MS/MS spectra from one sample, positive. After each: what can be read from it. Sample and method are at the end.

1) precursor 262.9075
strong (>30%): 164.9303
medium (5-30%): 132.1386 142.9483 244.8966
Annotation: Likely inorganic or metal-containing ion. (p = 0.80).

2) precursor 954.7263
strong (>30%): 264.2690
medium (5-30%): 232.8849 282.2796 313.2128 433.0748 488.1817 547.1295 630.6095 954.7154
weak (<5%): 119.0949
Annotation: A weak lead: Hex2Cer 42:2;O2, C54H101NO13, [M+H-H2O]+. (p = 0.57).
Peaks: 264.2690 C18H34N+; 282.2796 C18H36NO+; 954.7154 C54H100NO12+ (precursor)

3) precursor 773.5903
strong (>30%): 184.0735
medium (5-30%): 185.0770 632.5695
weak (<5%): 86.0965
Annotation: Ion formula C43H83NO8P+; adduct and structure open. Class: Glycerophospholipids. The selected precursor is its M+1 isotope peak. (p = 0.98).

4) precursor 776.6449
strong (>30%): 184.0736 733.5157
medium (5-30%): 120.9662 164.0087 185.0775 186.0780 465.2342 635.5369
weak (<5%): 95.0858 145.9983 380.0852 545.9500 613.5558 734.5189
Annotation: Ion formula C44H89NO7P+; adduct and structure open. The selected precursor is its M+2 isotope peak.

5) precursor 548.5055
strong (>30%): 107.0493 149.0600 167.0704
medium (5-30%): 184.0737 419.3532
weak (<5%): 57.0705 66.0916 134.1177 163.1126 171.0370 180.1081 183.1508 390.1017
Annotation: Likely Irganox 1076, CCCCCCCCCCCCCCCCCCOC(=O)CCc1cc(C(C)(C)C)c(O)c(C(C)(C)C)c1 or a close isomer (C35H62O3, [M+NH4]+). Class: Fatty Acyls. (p = 0.72).
Peaks: 107.0493 C7H7O+; 149.0600 C9H9O2+; 167.0704 C9H11O3+; 419.3532 C27H47O3+
Ranked candidates for C35H62O3 [M+NH4]+: Irganox 1076, CCCCCCCCCCCCCCCCCCOC(=O)CCc1cc(C(C)(C)C)c(O)c(C(C)(C)C)c1 0.72; octadecyl 3-(2,3-ditert-butyl-4-hydroxyphenyl)propanoate, CCCCCCCCCCCCCCCCCCOC(=O)CCc1ccc(O)c(C(C)(C)C)c1C(C)(C)C 0.05; something else 0.23

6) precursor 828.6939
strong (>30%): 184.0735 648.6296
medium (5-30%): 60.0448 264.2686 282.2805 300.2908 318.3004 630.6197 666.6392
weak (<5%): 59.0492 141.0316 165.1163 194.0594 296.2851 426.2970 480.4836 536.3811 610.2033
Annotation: Precursor loses C6H10O5 to 666.6392, C6H12O6 to 648.6296. By mass alone: 60.0448 C2H6NO+. Formula: undetermined. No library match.

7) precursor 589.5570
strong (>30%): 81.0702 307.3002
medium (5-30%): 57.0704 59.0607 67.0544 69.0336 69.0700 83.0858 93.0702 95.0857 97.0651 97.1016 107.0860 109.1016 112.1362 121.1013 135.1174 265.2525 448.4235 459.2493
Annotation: Ion C39H73O3+, likely [M+H]+ of C39H72O3; structure open. (p = 0.84).
Peaks: 57.0704 C4H9+; 67.0544 C5H7+; 69.0336 C4H5O+; 69.0700 C5H9+; 81.0702 C6H9+; 83.0858 C6H11+; 93.0702 C7H9+; 95.0857 C7H11+; 97.0651 C6H9O+; 97.1016 C7H13+; 107.0860 C8H11+; 109.1016 C8H13+; 121.1013 C9H13+; 135.1174 C10H15+; 265.2525 C18H33O+; 307.3002 C21H39O+
Ranked candidates for C39H72O3 [M+H]+: CCCCCCCCC=CCCCCCCCC(=O)CCCOC(=O)CCCCCCCC=CCCCCCCCC (in silico) 0.12; 19-(hydroxymethyl)octatriaconta-9,29-diene-18,21-dione, CCCCCCCCC=CCCCCCCCC(=O)CC(CO)C(=O)CCCCCCCC=CCCCCCCCC 0.07; CCCCCCCCC=CCCCCCCCC(=O)C(C)(CO)C(=O)CCCCCCCC=CCCCCCCCC 0.06; something else 0.75

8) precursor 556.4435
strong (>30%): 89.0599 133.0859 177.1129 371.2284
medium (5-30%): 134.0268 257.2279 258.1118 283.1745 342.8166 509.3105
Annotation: Likely Octaethylene glycol monododecyl ether, CCCCCCCCCCCCOCCOCCOCCOCCOCCOCCOCCOCCO or a close isomer (C28H58O9, [M+NH4]+). Class: Organooxygen compounds. (p = 0.74).
Peaks: 89.0599 C4H9O2+; 133.0859 C6H13O3+; 177.1129 C8H17O4+; 257.2279 C19H29+; 283.1745 C12H27O7+; 371.2284 C16H35O9+
Ranked candidates for C28H58O9 [M+NH4]+: Octaethylene glycol monododecyl ether, CCCCCCCCCCCCOCCOCCOCCOCCOCCOCCOCCOCCO 0.74; something else 0.26

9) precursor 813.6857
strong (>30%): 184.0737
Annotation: Likely the lipid SM 42:2;O2 (C47H93N2O6P, [M+H]+). This scan alone may not settle the call. (p = 0.85).
Peaks: 184.0737 C5H15NO4P+

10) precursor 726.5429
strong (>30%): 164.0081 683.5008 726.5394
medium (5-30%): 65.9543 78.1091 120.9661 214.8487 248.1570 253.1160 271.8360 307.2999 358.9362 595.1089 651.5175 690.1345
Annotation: Likely the lipid PE O-34:1 (C39H78NO7P, [M+Na]+). (p = 0.81).
Peaks: 164.0081 C2H8NNaO4P+; 307.2999 C21H39O+; 683.5008 C37H73NaO7P+ (loss of C2H5N); 726.5394 C39H78NNaO7P+ (precursor)

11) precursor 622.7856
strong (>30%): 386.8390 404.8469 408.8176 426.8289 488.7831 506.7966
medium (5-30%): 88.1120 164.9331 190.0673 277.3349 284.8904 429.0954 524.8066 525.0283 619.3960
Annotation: Likely inorganic or metal-containing ion. (p = 0.80).

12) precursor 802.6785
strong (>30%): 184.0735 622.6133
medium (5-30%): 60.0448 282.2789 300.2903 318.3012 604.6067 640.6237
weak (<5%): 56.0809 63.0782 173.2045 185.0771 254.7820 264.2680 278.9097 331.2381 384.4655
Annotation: Precursor loses C6H10O5 to 640.6237, C6H12O6 to 622.6133. By mass alone: 60.0448 C2H6NO+. Formula: undetermined. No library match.

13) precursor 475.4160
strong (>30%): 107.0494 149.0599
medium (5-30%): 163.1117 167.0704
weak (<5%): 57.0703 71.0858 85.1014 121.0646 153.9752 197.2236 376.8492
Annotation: Likely octadecyl 3-(3-tert-butyl-4-hydroxyphenyl)propanoate, CCCCCCCCCCCCCCCCCCOC(=O)CCc1ccc(O)c(C(C)(C)C)c1 or a close isomer (C31H54O3, [M+H]+). Class: Fatty Acyls. (p = 0.71).
Peaks: 107.0494 C7H7O+; 149.0599 C9H9O2+; 163.1117 C11H15O+; 167.0704 C9H11O3+
Ranked candidates for C31H54O3 [M+H]+: octadecyl 3-(3-tert-butyl-4-hydroxyphenyl)propanoate, CCCCCCCCCCCCCCCCCCOC(=O)CCc1ccc(O)c(C(C)(C)C)c1 0.71; tetradecyl 3-(3,5-ditert-butyl-4-hydroxyphenyl)propanoate, CCCCCCCCCCCCCCOC(=O)CCc1cc(C(C)(C)C)c(O)c(C(C)(C)C)c1 0.04; something else 0.25

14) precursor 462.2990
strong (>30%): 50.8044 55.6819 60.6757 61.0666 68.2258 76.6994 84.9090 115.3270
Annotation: Ion formula C23H45NO6P+; adduct and structure open. Another ion of the same compound would help confirm this. Much of the strong signal is not assigned to this ion.

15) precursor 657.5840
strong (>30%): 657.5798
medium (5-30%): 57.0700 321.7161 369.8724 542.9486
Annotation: Likely inorganic or metal-containing ion. (p = 0.65).

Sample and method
Organism: Homo sapiens
Mass spectrometer: Thermo Q Exactive Orbitrap
Method: positive polarity, reversed-phase C18
Extract: butanol-methanol (1:1)
Material: LNCaP AI cells
Strain: LNCaP AI
Run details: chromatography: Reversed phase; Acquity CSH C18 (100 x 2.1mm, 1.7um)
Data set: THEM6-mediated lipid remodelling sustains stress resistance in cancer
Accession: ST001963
